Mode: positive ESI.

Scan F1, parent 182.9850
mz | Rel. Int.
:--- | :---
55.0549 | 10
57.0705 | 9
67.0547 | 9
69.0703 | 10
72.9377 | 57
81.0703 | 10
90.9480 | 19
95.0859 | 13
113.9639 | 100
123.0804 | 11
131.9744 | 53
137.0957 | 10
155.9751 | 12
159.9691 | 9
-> Reads as inorganic or metal-containing ion. This scan alone may not settle the call. Confidence 0.78. Retention time: 14.6 min.

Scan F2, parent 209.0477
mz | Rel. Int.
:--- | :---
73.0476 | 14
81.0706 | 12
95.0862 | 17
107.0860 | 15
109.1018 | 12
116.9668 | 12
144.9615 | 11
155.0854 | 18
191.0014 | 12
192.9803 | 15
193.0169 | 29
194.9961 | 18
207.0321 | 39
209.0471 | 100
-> Reads as siloxane background ion. This scan alone may not settle the call. Confidence 0.93. Retention time: 14.7 min.

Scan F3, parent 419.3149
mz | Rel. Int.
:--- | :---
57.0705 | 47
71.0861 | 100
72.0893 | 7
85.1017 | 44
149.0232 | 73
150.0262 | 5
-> Likely formula C26H42O4 ([M+H]+, ion C26H43O4+). Likely class: Benzene and substituted derivatives. Confidence 0.99. Retention time: 14.6 min.
Ranked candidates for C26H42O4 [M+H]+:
  Diisononyl phthalate, CC(C)CCCCCCOC(=O)c1ccccc1C(=O)OCCCCCCC(C)C 0.30
  Bis(3,5,5-trimethylhexyl) phthalate, CC(CCOC(=O)c1ccccc1C(=O)OCCC(C)CC(C)(C)C)CC(C)(C)C 0.05
  bis(2,4-dimethylheptyl) benzene-1,2-dicarboxylate, CCCC(C)CC(C)COC(=O)c1ccccc1C(=O)OCC(C)CC(C)CCC 0.03
  something else 0.62
Peaks:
  149.0232 = C8H5O3+
  85.1017 = C6H13+
  71.0861 = C5H11+
  57.0705 = C4H9+

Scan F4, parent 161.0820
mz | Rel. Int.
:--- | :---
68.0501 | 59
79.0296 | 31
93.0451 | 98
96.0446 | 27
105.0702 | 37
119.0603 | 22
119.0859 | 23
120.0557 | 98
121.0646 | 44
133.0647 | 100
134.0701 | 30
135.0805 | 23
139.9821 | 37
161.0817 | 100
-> Composition C8H9N4+; not identified further. Confidence 0.96. Retention time: 14.6 min.
Peaks:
  161.0817 = C8H9N4+ precursor
  121.0646 = C6H7N3+•
  120.0557 = C6H6N3+ loss of C2H3N
  119.0603 = C7H7N2+ loss of CH2N2
  93.0451 = C5H5N2+ loss of C3H4N2
  79.0296 = C4H3N2+ loss of C4H6N2
  68.0501 = C4H6N+ loss of C4H3N3

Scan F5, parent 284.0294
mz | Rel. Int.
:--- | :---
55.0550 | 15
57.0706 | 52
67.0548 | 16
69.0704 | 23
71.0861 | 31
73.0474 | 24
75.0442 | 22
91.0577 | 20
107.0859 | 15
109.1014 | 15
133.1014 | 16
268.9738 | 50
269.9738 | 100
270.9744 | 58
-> Small ions: 75.0442 C3H7O2+, 71.0861 C5H11+, 69.0704 C5H9+, 67.0548 C5H7+. Retention time: 14.6 min.

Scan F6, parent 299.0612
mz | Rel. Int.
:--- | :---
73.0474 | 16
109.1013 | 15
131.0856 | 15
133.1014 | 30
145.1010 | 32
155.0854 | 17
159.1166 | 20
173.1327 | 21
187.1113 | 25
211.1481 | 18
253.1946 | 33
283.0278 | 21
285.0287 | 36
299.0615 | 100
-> No confident match or formula. Retention time: 14.6 min.

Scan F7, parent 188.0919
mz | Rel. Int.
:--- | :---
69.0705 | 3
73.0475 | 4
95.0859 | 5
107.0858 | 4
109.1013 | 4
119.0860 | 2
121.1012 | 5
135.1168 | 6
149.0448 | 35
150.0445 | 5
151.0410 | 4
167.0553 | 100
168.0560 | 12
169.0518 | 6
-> Reads as siloxane background ion. Confidence 0.95. Retention time: 14.7 min.

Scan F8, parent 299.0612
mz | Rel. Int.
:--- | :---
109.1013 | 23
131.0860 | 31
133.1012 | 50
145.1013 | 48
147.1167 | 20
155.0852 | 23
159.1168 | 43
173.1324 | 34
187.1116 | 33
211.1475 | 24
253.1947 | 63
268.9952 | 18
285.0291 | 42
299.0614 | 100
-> No annotation. Retention time: 14.7 min.

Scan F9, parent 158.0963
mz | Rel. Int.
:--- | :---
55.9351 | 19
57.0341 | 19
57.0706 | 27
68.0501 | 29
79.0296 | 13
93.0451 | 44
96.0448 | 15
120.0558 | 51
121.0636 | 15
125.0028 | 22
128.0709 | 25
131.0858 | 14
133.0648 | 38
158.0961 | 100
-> Unknown. Retention time: 14.7 min.

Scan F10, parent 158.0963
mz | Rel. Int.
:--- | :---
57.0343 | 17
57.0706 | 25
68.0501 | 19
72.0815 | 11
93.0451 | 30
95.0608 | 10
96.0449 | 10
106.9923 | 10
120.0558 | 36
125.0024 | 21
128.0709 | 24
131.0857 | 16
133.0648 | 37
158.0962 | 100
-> No confident match or formula. Retention time: 14.6 min.

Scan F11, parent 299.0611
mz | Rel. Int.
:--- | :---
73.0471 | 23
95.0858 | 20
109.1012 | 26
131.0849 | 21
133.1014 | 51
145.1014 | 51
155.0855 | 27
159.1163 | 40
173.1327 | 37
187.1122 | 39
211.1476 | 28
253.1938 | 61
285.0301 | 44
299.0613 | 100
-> Small ions: 95.0858 C7H11+. Retention time: 14.8 min.

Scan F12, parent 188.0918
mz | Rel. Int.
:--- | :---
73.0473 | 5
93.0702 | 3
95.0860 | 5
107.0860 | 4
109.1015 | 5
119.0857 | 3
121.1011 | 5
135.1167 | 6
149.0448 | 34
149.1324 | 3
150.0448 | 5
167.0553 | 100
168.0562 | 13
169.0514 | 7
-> Reads as siloxane background ion. Confidence 0.95. Retention time: 14.8 min.

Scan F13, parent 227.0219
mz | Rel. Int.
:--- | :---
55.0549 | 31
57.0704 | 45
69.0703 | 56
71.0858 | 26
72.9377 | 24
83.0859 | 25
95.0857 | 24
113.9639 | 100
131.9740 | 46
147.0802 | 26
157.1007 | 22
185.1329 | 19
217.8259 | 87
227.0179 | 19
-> Small ions: 71.0858 C5H11+, 69.0703 C5H9+, 57.0704 C4H9+. Retention time: 14.7 min.

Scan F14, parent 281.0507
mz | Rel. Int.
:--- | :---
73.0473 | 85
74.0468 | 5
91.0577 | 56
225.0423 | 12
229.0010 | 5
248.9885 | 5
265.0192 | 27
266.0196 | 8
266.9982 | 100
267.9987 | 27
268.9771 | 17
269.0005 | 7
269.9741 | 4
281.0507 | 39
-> Reads as siloxane background ion. Confidence 0.95. Retention time: 14.6 min.

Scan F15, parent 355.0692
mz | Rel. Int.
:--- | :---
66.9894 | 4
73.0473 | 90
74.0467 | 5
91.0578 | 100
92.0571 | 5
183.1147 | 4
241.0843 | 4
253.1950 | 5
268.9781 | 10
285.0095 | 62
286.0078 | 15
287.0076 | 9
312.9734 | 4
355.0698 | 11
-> Reads as siloxane background ion. Confidence 0.95. Retention time: 14.7 min.

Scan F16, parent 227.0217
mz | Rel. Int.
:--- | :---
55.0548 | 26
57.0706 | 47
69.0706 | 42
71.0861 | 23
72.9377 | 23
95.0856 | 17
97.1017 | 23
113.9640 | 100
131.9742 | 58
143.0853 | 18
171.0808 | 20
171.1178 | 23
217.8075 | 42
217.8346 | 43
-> Small ions: 71.0861 C5H11+. Retention time: 14.8 min.

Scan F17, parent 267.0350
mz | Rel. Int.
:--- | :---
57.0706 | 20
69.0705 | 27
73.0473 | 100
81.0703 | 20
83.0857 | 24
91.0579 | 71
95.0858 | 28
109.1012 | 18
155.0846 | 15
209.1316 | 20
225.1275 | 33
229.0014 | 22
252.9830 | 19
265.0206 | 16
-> No confident match or formula. Retention time: 14.7 min.

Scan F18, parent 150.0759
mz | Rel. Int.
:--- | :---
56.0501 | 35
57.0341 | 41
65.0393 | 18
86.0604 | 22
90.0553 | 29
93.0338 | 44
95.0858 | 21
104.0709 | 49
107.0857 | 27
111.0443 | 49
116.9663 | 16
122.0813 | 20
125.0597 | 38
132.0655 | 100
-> Likely formula C5H11NO4 ([M+H]+, ion C5H12NO4+). Retention time: 14.7 min.

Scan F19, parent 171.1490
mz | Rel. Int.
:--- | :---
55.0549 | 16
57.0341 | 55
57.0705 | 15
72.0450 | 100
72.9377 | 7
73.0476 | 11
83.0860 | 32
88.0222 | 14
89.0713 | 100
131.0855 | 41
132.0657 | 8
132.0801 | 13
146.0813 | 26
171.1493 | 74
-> Likely formula C9H18N2O ([M+H]+, ion C9H19N2O+). Confidence 0.75. Retention time: 14.7 min.
Peaks:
  171.1493 = C9H19N2O+ precursor
  89.0713 = C3H9N2O+ loss of C6H10
  83.0860 = C6H11+ loss of C3H8N2O
  72.0450 = C3H6NO+ loss of C6H13N
  57.0705 = C4H9+
  57.0341 = C3H5O+
  55.0549 = C4H7+

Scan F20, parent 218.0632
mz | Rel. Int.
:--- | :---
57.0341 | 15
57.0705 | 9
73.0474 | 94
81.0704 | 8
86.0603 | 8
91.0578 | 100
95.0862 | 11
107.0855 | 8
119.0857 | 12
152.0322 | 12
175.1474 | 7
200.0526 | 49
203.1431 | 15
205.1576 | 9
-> Composition C6H13NNaO6+; not identified further. This ion alone may not settle the call. Some main peaks are unassigned, so the spectrum may be mixed. Retention time: 14.7 min.

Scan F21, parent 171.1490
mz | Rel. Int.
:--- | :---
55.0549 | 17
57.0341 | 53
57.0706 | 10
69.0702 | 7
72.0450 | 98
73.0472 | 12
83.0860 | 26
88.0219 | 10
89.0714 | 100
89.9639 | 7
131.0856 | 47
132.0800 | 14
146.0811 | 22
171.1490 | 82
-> Likely formula C9H18N2O ([M+H]+, ion C9H19N2O+). Confidence 0.75. Retention time: 14.6 min.
Peaks:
  171.1490 = C9H19N2O+ precursor
  89.0714 = C3H9N2O+ loss of C6H10
  83.0860 = C6H11+ loss of C3H8N2O
  72.0450 = C3H6NO+ loss of C6H13N
  69.0702 = C5H9+
  57.0706 = C4H9+
  57.0341 = C3H5O+
  55.0549 = C4H7+

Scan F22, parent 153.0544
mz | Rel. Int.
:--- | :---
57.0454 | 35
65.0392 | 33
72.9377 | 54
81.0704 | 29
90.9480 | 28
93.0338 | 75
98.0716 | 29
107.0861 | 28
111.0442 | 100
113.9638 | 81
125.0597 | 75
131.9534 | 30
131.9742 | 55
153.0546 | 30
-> [M+H]+ of C8H8O3; probably Vanillin, COc1cc(C=O)ccc1O or a near isomer. Confidence 0.74. Retention time: 14.7 min.
Ranked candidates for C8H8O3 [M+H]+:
  Vanillin, COc1cc(C=O)ccc1O 0.37
  methyl 4-formylcyclopenta-1,3-diene-1-carboxylate, COC(=O)C1=CC=C(C=O)C1 0.03
  something else 0.60
Peaks:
  153.0546 = C8H9O3+ precursor
  125.0597 = C7H9O2+ loss of CO
  111.0442 = C6H7O2+ loss of C2H2O
  93.0338 = C6H5O+ loss of C2H4O2
  81.0704 = C6H9+ loss of C2O3
  65.0392 = C5H5+ loss of C3H4O3

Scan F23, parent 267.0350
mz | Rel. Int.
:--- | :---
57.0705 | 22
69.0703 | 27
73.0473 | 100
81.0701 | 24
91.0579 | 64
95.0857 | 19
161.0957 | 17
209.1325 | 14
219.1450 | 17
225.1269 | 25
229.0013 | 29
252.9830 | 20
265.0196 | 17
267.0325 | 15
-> No annotation. Retention time: 14.7 min.

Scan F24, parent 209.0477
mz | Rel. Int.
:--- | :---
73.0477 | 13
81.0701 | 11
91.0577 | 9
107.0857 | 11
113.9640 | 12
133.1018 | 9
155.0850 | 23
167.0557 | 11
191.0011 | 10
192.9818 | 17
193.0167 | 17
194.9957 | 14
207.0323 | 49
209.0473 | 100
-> Reads as siloxane background ion. This scan alone may not settle the call. Confidence 0.93. Retention time: 14.7 min.

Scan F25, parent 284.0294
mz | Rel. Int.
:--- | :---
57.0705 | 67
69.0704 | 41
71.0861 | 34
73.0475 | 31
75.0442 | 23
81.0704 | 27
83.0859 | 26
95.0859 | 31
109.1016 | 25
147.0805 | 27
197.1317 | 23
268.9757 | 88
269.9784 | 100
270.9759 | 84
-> Small ions: 83.0859 C6H11+, 81.0704 C6H9+, 75.0442 C3H7O2+, 69.0704 C5H9+. Retention time: 14.8 min.

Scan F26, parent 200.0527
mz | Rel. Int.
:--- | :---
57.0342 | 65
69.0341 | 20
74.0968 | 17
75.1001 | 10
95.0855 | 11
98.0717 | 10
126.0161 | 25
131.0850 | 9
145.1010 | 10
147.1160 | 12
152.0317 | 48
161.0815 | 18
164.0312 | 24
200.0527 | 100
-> Neutral losses: 2 H2O to 164.0312. Retention time: 14.7 min.

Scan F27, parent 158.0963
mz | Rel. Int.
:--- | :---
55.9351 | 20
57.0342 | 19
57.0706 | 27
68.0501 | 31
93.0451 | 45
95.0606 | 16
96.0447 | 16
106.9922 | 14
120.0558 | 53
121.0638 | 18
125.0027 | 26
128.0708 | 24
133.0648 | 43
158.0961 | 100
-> Not annotated. Retention time: 14.8 min.

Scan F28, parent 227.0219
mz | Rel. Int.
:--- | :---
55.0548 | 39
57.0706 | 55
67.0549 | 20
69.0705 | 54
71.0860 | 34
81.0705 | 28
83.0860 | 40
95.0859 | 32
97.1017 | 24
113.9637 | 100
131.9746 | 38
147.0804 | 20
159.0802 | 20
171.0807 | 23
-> Small ions: 71.0860 C5H11+. Retention time: 14.6 min.

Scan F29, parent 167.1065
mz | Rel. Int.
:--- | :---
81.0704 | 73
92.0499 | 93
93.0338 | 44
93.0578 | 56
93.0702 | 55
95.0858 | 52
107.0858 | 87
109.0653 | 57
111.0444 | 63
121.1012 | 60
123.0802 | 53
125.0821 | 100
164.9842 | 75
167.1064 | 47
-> Neutral losses: C4H8 to 111.0444, C2H4O2 to 107.0858. Small ions: 123.0802 C8H11O+, 111.0444 C6H7O2+, 109.0653 C7H9O+, 107.0858 C8H11+, 95.0858 C7H11+, 93.0702 C7H9+, 93.0338 C6H5O+, 92.0499 C6H6N+, 81.0704 C6H9+. Retention time: 14.7 min.

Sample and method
Source given for the study: environmental samples
MS platform: Q Exactive HF
Preparation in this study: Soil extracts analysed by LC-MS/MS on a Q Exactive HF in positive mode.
Setting: forest
Method: positive mode LC-MS/MS, Q Exactive HF
Material: forest soil
Study: Tuebingen Forest Soil Meta-Metabolome
MassIVE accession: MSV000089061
